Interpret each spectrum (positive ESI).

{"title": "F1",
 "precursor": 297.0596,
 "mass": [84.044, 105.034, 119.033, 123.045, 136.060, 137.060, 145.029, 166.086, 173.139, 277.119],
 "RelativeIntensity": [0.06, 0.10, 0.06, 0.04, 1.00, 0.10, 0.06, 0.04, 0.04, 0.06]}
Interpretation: Tentative composition C13H13O8+. This scan alone may not settle the call. Some main peaks are unassigned, so the spectrum may be mixed. RT = 1.4 min

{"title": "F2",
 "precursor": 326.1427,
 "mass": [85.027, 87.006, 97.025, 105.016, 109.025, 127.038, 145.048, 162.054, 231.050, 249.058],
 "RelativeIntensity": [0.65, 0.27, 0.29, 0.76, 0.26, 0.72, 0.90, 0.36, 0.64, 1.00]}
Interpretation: Tentative composition C12H24NO9+. This scan alone may not settle the call. Some main peaks are unassigned, so the spectrum may be mixed. RT = 1.4 min

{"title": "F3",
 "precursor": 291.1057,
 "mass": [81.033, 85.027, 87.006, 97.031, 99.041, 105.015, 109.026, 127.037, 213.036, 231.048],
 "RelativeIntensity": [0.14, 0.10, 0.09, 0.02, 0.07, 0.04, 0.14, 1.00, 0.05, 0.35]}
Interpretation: Tentative composition C12H19O8+. This scan alone may not settle the call. RT = 1.4 min.
Peak assignments: 231.048: C9H11O7+ (C3H8O lost); 127.037: C6H7O3+; 85.027: C4H5O2+; 81.033: C5H5O+

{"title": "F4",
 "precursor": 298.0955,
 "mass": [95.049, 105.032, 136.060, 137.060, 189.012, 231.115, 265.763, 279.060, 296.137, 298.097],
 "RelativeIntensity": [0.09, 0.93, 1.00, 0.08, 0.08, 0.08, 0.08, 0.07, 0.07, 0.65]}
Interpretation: Likely formula C11H15N5O3S ([M+H]+, ion C11H16N5O3S+). This scan alone may not settle the call. RT = 1.4 min.
Chance of each structure for C11H15N5O3S [M+H]+: 0.21 5'-methylthioadenosine, CSCC1OC(n2cnc3c(N)ncnc32)C(O)C1O; 0.05 CSC1C(O)C(CO)OC1n1cnc2c(N)ncnc21; 0.74 not listed
Peak assignments: 298.097: C11H16N5O3S+ (precursor); 189.012: C9H5N2OS+; 137.060: C8H9O2+; 105.032: C7H5O+; 95.049: C6H7O+

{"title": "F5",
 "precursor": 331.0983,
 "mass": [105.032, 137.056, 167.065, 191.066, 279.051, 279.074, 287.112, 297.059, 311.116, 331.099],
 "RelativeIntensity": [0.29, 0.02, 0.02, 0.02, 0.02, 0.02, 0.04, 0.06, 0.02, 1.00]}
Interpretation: Likely formula C12H20O9 ([M+Na]+, ion C12H20NaO9+). This ion alone may not settle the call. RT = 1.4 min.
Peak assignments: 331.099: C12H20NaO9+ (precursor); 287.112: C11H20NaO7+ (CO2 lost); 191.066: C9H12NaO3+; 137.056: C6H10NaO2+

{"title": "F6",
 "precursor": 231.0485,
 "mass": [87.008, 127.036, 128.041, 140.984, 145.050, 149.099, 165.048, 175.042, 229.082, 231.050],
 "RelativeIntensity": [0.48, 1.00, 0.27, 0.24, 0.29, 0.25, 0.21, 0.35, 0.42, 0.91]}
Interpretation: Ion formula C9H11O7+; adduct and structure open. This scan alone may not settle the call. RT = 1.4 min

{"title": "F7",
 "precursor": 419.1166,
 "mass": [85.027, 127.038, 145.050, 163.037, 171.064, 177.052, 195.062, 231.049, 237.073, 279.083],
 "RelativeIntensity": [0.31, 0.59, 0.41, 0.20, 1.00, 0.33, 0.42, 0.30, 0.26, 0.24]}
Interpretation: Tentative composition C17H23O12+. This scan alone may not settle the call. RT = 1.5 min.
Peak assignments: 231.049: C9H11O7+; 171.064: C8H11O4+; 145.050: C6H9O4+; 127.038: C6H7O3+

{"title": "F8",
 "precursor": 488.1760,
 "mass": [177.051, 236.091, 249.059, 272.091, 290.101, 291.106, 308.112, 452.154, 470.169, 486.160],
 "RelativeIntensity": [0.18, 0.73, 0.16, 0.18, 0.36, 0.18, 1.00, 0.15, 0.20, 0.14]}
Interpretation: Tentative composition C21H30NO12+. RT = 1.5 min.
Peak assignments: 470.169: C21H28NO11+ (H2O lost); 452.154: C21H26NO10+ (2 H2O lost); 308.112: C15H18NO6+; 291.106: C12H19O8+; 290.101: C15H16NO5+; 249.059: C9H13O8+; 236.091: C12H14NO4+

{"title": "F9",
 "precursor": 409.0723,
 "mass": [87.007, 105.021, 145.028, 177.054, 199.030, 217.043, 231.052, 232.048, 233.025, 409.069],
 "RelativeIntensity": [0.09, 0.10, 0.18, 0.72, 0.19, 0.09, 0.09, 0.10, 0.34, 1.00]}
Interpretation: [M+Na]+ of C16H18O11, probably O-Feruloylgalactaric acid, COc1cc(C=CC(=O)OC(C(=O)O)C(O)C(O)C(O)C(=O)O)ccc1O. Likely class: Organooxygen compounds. This scan alone may not settle the call. RT = 1.5 min.
Chance of each structure for C16H18O11 [M+Na]+: 0.80 O-Feruloylgalactaric acid, COc1cc(C=CC(=O)OC(C(=O)O)C(O)C(O)C(O)C(=O)O)ccc1O; 0.20 not listed
Peak assignments: 409.069: C16H18NaO11+ (precursor); 233.025: C6H10NaO8+; 177.054: C10H9O3+ feruloyl acylium; 145.028: C9H5O2+; 87.007: C3H3O3+

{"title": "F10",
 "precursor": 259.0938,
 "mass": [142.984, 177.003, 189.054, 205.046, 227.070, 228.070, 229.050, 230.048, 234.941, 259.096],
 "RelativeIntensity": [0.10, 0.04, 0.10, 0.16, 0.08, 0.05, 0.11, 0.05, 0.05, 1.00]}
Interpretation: Tentative composition C13H16NaO4+. RT = 1.5 min

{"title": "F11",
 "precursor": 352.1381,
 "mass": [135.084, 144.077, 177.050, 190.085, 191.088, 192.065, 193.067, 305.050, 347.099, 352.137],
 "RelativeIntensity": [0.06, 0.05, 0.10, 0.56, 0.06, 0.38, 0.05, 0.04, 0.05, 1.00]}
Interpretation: Likely formula C17H21NO7 ([M+H]+, ion C17H22NO7+). This scan alone may not settle the call. RT = 1.5 min.
Chance of each structure for C17H21NO7 [M+H]+: 0.07 Cn1c(=O)cc(COC2OC(CO)C(O)C(O)C2O)c2ccccc21 (in silico); 0.06 Cn1c(COC2OC(CO)C(O)C(O)C2O)cc(=O)c2ccccc21 (in silico); 0.87 not listed
Peak assignments: 352.137: C17H22NO7+ (precursor); 192.065: C10H10NO3+; 190.085: C11H12NO2+

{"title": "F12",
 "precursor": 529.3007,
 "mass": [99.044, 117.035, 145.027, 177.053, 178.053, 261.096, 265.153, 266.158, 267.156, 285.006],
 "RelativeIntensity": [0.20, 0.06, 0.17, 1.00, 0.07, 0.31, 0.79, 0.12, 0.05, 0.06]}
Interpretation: [2M+H]+ of C14H20N2O3; best candidate, uncertain: Feruloylputrescine, COc1cc(C=CC(=O)NCCCCN)ccc1O. This ion alone may not settle the call. RT = 1.6 min.
Peak assignments: 265.153: C14H21N2O3+; 261.096: C12H13N4O3+; 145.027: C9H5O2+; 117.035: C8H5O+; 99.044: C5H7O2+

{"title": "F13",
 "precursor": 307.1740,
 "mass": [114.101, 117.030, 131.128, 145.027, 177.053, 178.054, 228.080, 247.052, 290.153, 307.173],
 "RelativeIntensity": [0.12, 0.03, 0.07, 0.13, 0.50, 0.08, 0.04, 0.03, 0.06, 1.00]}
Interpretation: Low-mass fragments fit 131.128 C5H15N4+, 114.101 C5H12N3+. No formula scored well. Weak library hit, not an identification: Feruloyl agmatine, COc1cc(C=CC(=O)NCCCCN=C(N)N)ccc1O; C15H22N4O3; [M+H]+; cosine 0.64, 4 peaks. RT = 1.6 min

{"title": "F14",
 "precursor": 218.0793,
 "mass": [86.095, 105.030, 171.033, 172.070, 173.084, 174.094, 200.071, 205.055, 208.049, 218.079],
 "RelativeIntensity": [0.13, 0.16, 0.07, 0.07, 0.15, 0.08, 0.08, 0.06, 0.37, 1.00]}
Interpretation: Ion formula C12H12NO3+; adduct and structure open. This scan alone may not settle the call. RT = 1.6 min

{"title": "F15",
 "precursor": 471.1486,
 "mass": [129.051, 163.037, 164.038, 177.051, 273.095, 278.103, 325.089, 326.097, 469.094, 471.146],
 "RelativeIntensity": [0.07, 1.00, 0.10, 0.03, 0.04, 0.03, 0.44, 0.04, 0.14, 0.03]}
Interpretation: Tentative composition C21H27O12+. This scan alone may not settle the call. Some main peaks are unassigned, so the spectrum may be mixed. RT = 1.6 min

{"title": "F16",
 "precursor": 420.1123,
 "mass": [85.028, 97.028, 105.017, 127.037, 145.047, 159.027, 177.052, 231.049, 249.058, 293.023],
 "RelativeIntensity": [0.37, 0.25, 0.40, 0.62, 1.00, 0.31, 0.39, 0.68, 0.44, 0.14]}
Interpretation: Tentative composition C16H22NO12+. This scan alone may not settle the call. Some main peaks are unassigned, so the spectrum may be mixed. RT = 1.6 min

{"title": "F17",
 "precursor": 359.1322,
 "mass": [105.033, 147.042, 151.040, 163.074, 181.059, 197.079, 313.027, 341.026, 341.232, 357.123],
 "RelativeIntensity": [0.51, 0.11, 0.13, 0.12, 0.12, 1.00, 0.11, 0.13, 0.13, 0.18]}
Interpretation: Likely formula C16H22O9 ([M+H]+, ion C16H23O9+). This scan alone may not settle the call. RT = 1.6 min.
Peak assignments: 197.079: C10H13O4+; 163.074: C10H11O2+; 105.033: C7H5O+

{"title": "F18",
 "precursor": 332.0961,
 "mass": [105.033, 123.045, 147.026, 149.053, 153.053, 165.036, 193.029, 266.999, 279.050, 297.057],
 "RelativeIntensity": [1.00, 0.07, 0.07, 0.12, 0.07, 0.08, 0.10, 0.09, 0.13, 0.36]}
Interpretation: Likely formula C13H14O9 ([M+NH4]+, ion C13H18NO9+). This scan alone may not settle the call. RT = 1.7 min.
Chance of each structure for C13H14O9 [M+NH4]+: 0.40 2-benzoyloxy-3,4,5-trihydroxyhexanedioic acid, O=C(OC(C(=O)O)C(O)C(O)C(O)C(=O)O)c1ccccc1; 0.03 O=C(OC(C(O)C(=O)O)C(O)C(O)C(=O)O)c1ccccc1 (in silico); 0.57 not listed
Peak assignments: 279.050: C13H11O7+ (2 H2O + NH3 lost); 153.053: C8H9O3+; 123.045: C7H7O2+; 105.033: C7H5O+

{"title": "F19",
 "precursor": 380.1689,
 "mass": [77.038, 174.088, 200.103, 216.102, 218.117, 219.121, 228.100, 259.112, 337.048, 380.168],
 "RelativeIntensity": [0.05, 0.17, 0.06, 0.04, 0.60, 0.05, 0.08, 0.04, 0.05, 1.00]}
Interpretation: Likely formula C19H25NO7 ([M+H]+, ion C19H26NO7+). This scan alone may not settle the call. RT = 1.7 min.
Peak assignments: 380.168: C19H26NO7+ (precursor); 228.100: C14H14NO2+; 218.117: C13H16NO2+; 216.102: C13H14NO2+; 77.038: C6H5+

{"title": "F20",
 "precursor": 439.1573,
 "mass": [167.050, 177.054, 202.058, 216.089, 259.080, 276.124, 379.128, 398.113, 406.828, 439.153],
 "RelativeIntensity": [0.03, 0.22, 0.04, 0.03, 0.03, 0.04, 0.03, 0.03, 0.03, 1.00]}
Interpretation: Tentative composition C19H28NaO10+. This ion alone may not settle the call. RT = 1.7 min.
Peak assignments: 439.153: C19H28NaO10+ (precursor); 177.054: C10H9O3+; 167.050: C12H7O+

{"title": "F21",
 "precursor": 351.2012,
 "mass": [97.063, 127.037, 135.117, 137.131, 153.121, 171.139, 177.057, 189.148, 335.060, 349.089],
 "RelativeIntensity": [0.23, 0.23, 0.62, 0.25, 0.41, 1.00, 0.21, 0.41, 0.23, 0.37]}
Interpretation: Tentative composition C16H31O8+. Some main peaks are unassigned, so the spectrum may be mixed. RT = 1.7 min

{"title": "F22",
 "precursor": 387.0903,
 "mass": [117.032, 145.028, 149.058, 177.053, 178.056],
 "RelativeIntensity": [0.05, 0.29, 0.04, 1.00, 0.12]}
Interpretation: [M+H]+ of C16H18O11; best candidate, uncertain: O-Feruloylgalactaric acid, COc1cc(C=CC(=O)OC(C(=O)O)C(O)C(O)C(O)C(=O)O)ccc1O. RT = 1.7 min.
Chance of each structure for C16H18O11 [M+H]+: 0.50 O-Feruloylgalactaric acid, COc1cc(C=CC(=O)OC(C(=O)O)C(O)C(O)C(O)C(=O)O)ccc1O; 0.50 not listed
Peak assignments: 177.053: C10H9O3+; 145.028: C9H5O2+

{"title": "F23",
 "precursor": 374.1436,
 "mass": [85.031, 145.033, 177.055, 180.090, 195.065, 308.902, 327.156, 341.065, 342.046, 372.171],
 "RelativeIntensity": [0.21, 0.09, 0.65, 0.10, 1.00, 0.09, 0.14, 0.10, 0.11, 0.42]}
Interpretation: Likely formula C16H20O9 ([M+NH4]+, ion C16H24NO9+). RT = 1.8 min.
Chance of each structure for C16H20O9 [M+NH4]+: 0.10 Feruloyl Hexoside, COc1cc(C=CC(=O)OC2OC(CO)C(O)C(O)C2O)ccc1O; 0.03 COc1cc(C=CC(=O)O)ccc1OC1OC(CO)C(O)C(O)C1O; 0.03 R-(-)-mellein-8-O-glucopyranoside, CC1Cc2c(O)ccc(OC3OC(CO)C(O)C(O)C3O)c2C(=O)O1; 0.84 not listed
Peak assignments: 195.065: C10H11O4+; 177.055: C10H9O3+

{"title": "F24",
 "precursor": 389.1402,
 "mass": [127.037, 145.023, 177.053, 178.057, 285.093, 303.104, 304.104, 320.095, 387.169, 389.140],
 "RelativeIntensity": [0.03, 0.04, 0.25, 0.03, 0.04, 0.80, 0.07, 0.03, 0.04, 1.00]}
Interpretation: Likely formula C15H26O10 ([M+Na]+, ion C15H26NaO10+). RT = 1.8 min.
Peak assignments: 389.140: C15H26NaO10+ (precursor); 285.093: C11H18NaO7+

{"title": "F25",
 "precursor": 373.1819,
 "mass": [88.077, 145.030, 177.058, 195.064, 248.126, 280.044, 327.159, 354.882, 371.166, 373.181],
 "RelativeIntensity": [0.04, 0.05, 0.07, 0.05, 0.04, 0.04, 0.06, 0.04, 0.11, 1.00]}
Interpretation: Tentative composition C16H30NaO8+. This ion alone may not settle the call. RT = 1.8 min

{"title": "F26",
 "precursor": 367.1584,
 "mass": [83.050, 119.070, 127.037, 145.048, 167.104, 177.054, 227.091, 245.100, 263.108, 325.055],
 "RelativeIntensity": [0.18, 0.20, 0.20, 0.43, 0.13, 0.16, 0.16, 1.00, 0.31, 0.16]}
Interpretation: Tentative composition C15H27O10+. RT = 1.8 min.
Peak assignments: 245.100: C11H17O6+; 177.054: C10H9O3+; 119.070: C5H11O3+; 83.050: C5H7O+

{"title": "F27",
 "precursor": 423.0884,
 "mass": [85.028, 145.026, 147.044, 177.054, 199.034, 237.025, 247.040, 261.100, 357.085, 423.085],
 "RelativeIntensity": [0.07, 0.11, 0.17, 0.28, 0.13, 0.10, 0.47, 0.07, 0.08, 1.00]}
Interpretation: Ion formula C17H20NaO11+; adduct and structure open. This scan alone may not settle the call. RT = 1.8 min.
Peak assignments: 423.085: C17H20NaO11+ (precursor); 237.025: C7H9O9+; 177.054: C10H9O3+; 147.044: C9H7O2+; 145.026: C7H6NaO2+; 85.028: C4H5O2+

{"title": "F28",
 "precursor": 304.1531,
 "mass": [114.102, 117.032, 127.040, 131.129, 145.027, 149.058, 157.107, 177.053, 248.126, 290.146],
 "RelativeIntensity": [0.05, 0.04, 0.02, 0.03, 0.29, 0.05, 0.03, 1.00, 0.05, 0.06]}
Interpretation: Tentative composition C17H22NO4+. This scan alone may not settle the call. Some main peaks are unassigned, so the spectrum may be mixed. RT = 1.8 min

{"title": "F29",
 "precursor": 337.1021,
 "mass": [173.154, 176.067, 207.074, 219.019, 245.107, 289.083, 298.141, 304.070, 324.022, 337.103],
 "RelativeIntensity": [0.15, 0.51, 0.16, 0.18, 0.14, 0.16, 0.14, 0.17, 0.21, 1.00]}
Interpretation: Tentative composition C18H18NaO5+. This scan alone may not settle the call. Some main peaks are unassigned, so the spectrum may be mixed. RT = 1.9 min

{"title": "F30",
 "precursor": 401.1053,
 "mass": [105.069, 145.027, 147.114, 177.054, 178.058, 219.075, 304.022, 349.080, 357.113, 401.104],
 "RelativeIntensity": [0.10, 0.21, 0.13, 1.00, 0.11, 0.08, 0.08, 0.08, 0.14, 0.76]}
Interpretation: Tentative composition C17H21O11+. This scan alone may not settle the call. RT = 1.9 min.
Peak assignments: 401.104: C17H21O11+ (precursor); 177.054: C10H9O3+; 105.069: C8H9+

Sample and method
Sample origin: Citrus sinensis
Instrument: maXis 4G
Study design: Ethanol extracts of sweet orange (Citrus sinensis) trees from Florida orchards were profiled by LC-MS to study citrus greening (HLB). Trees classed as survivors, sick or non-survivors were sampled across groves, rootstocks and scions, in leaf, budwood and root tissue over two years.
Preparation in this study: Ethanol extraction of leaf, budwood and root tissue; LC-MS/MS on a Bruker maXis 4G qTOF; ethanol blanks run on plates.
Run details: strain: Temple scion; disease rating: 3; genotype: rootstock Cleopatra Mandarin; setting: orchard grove; material: Roots; extract: ethanol
Data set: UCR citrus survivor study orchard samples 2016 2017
